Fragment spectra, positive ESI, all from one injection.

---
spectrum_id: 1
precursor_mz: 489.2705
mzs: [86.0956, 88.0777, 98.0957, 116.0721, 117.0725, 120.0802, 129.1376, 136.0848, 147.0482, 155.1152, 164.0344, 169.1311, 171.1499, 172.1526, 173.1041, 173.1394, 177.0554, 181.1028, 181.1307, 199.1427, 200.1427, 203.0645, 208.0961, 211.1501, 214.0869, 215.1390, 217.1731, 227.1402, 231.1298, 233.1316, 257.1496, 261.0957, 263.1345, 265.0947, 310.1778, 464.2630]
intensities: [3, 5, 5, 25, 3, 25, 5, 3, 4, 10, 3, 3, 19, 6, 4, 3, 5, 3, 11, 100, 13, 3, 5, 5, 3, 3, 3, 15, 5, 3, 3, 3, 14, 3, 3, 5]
annotation: [null, null, "C6H12N+", null, null, "C8H10N+", "C7H17N2+", null, null, null, null, null, "C9H19N2O+", null, null, null, "C10H9O3+", null, null, "C10H19N2O2+", "C14H18N+", null, "C11H14NO3+", null, null, null, null, "C14H17N3+•", null, null, null, null, "C9H19N4O5+", null, null, null]
-> Best ion formula, uncertain: C25H37N4O6+. (p = 0.54). RT 3.6 min.

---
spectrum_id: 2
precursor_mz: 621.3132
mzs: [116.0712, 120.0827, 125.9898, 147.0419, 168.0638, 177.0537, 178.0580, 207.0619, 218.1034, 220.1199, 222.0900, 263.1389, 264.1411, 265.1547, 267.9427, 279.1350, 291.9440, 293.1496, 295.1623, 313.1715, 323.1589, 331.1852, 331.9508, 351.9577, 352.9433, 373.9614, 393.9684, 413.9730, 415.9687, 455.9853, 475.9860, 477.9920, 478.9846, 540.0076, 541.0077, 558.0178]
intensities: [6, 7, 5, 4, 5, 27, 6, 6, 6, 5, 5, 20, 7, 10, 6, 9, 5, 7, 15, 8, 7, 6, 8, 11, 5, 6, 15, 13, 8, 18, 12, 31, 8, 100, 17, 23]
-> Best ion formula, uncertain: C30H45N4O10+. This ion alone may not settle the call. Much of the strong signal is not assigned to this ion. RT 3.6 min.

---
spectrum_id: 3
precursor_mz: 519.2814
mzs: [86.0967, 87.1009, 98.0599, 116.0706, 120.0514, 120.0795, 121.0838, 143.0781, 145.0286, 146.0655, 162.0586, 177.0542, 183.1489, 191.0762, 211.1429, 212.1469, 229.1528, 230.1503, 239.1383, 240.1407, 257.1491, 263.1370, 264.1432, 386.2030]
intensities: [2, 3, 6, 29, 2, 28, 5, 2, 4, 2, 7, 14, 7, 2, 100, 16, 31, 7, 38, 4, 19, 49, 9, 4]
annotation: [null, null, "C5H8NO+", "C5H10NO2+", null, "C8H10N+", null, null, "C9H5O2+", null, null, "C10H9O3+", "C10H19N2O+", null, "C11H19N2O2+", null, "C11H21N2O3+", "C10H20N3O3+", "C12H19N2O3+", null, "C12H21N2O4+", "C14H19N2O3+", null, null]
-> Likely formula C26H38N4O7 ([M+H]+, ion C26H39N4O7+). Class: Carboxylic acids and derivatives. (p = 0.88). RT 3.6 min.

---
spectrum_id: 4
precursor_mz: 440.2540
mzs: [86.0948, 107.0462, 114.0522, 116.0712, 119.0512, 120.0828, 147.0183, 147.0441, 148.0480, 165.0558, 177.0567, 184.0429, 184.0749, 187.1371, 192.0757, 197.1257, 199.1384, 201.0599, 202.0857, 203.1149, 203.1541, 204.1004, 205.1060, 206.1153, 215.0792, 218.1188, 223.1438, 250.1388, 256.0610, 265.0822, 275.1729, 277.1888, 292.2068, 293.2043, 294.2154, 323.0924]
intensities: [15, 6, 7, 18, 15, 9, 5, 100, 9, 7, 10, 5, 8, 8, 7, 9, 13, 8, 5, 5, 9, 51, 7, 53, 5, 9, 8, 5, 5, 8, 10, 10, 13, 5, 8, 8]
annotation: [null, null, null, "C5H10NO2+", null, null, null, "C9H7O2+", null, null, "C13H7N+•", null, "C12H10NO+", null, "C9H10N3O2+", null, null, null, "C12H12NO2+", null, "C13H19N2+", "C12H14NO2+", null, "C12H16NO2+", "C12H11N2O2+", null, "C12H19N2O2+", null, "C14H10NO4+", null, "C16H23N2O2+", "C16H25N2O2+", "C21H26N+", null, "C16H28N3O2+", null]
-> Best ion formula, uncertain: C25H34N3O4+. (p = 0.58). RT 3.6 min.
Structure candidates for C25H33N3O4 [M+H]+, most likely first: O=C(C=Cc1ccc(O)cc1)NCCCNCCCCNC(=O)CCc1ccc(O)cc1 (in silico) (0.16); none of these (0.84)

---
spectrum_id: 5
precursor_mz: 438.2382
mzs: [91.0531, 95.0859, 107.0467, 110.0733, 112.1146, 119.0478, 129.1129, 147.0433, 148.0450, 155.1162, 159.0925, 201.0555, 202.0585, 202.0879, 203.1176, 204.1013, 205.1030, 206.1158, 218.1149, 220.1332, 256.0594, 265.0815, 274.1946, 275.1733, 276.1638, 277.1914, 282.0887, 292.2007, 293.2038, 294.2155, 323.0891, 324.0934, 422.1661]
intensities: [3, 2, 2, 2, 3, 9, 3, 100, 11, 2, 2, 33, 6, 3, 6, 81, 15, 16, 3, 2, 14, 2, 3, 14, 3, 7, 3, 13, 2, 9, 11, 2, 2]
annotation: [null, null, null, null, null, "C8H7O+", null, "C9H7O2+", null, null, null, "C12H9O3+", null, null, "C12H15N2O+", "C12H14NO2+", null, "C12H16NO2+", null, null, "C14H10NO4+", null, null, "C16H23N2O2+", null, "C16H25N2O2+", null, "C16H26N3O2+", null, null, null, null, null]
-> Tentatively Dicoumaroyl Spermidine, O=C(C=Cc1ccc(O)cc1)NCCCCNCCCNC(=O)C=Cc1ccc(O)cc1 or a related isomer (C25H31N3O4, [M+H]+). (p = 0.58). RT 3.7 min.
Structure candidates for C25H31N3O4 [M+H]+, most likely first: Dicoumaroyl Spermidine, O=C(C=Cc1ccc(O)cc1)NCCCCNCCCNC(=O)C=Cc1ccc(O)cc1 (0.26); O=C1CC(c2ccc(O)cc2)NCCCN(C(=O)C=Cc2ccc(O)cc2)CCCCN1 (0.11); O=C1CC(c2ccc(O)cc2)NCCCCN(C(=O)C=Cc2ccc(O)cc2)CCCN1 (in silico) (0.03); none of these (0.60)

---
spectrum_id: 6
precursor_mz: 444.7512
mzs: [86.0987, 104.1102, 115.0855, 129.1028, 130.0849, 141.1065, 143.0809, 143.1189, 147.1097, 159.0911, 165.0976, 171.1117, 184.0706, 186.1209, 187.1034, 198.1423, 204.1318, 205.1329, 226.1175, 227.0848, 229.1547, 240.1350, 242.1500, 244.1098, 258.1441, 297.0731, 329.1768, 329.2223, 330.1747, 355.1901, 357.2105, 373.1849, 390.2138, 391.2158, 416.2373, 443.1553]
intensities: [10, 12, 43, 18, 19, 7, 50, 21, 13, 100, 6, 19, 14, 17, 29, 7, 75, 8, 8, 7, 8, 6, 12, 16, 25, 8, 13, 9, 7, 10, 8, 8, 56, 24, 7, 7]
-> Low-mass fragments fit 159.0911 C10H11N2+, 129.1028 C6H13N2O+, 115.0855 C5H11N2O+. Possible markers: 159.0911 (tryptophan immonium). No confident formula. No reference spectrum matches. RT 3.7 min.

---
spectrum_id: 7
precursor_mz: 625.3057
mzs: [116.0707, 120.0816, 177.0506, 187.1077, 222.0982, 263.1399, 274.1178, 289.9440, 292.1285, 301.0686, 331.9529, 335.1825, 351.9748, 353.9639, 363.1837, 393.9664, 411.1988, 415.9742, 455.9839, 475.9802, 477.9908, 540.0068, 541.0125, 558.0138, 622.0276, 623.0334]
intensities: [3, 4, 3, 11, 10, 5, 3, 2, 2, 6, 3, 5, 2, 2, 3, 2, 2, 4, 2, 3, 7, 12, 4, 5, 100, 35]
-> Likely formula C29H44N4O11 ([M+H]+, ion C29H45N4O11+). Much of the strong signal is not assigned to this ion. RT 3.7 min.

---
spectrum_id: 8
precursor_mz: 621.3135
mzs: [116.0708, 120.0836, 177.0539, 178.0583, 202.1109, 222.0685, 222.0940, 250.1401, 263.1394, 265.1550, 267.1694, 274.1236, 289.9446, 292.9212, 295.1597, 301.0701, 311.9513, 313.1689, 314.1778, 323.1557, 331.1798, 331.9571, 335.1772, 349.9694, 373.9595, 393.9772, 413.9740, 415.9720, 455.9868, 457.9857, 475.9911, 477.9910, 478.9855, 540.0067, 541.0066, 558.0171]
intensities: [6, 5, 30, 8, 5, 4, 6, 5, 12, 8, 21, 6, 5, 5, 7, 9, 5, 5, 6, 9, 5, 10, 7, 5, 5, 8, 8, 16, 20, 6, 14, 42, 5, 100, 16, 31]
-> Best ion formula, uncertain: C30H45N4O10+. This ion alone may not settle the call. Much of the strong signal is not assigned to this ion. RT 3.7 min.

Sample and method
Organism or sample type: Mus musculus
Mass spectrometer: maXis
Extract: methanol-water (7:3)
Health: healthy
Method: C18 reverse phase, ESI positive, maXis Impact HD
Treatment: gavage of Tyrosocholic acid
Material: feces
Background: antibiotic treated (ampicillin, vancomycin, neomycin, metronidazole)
Study: Antibiotic Mice All Tissue
Keywords: Antibiotics, Bile Acids, Mice tissue
